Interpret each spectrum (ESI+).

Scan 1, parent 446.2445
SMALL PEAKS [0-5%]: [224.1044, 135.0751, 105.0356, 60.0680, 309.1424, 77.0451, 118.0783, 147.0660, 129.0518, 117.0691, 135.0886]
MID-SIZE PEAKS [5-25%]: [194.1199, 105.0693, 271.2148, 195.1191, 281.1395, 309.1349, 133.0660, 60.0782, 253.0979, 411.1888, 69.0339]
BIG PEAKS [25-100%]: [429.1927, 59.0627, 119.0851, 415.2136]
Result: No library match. No formula scored well. Low-mass fragments fit 119.0851 C9H11+, 105.0693 C8H9+, 69.0339 C4H5O+. Retention time: 36 s.

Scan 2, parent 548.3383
SMALL PEAKS [0-5%]: [487.2474, 419.0558]
MID-SIZE PEAKS [5-25%]: [531.1956, 475.1389, 487.2107, 531.1799, 505.2329]
BIG PEAKS [25-100%]: [548.3334 [C27H51NO8P+ precursor], 184.0722 [C9H12O4+•]]
Result: Best ion formula, uncertain: C27H51NO8P+. Retention time: 85 s.

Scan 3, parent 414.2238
SMALL PEAKS [0-5%]: [199.1138, 107.0862, 171.1159, 201.1270, 149.0954, 129.0553]
MID-SIZE PEAKS [5-25%]: [263.1284 [C15H19O4+], 135.0820, 119.0864 [C9H11+], 207.1018 [C12H15O3+], 133.0650 [C9H9O+]]
BIG PEAKS [25-100%]: [397.2037 [C24H29O5+ (loss of NH3)]]
Result: C24H32NO5+; most likely C24H28O5 as [M+NH4]+. No structure assigned. Retention time: 76 s.

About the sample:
Method: positive mode
Run type: pooled QC
Study: Metabolomics Workbench ST000695 - GNPS - Pilot metabolomics study of aromatase inhibitor associated arthralgias
Tags: Metabolomics Workbench, ST000695, MS analysis
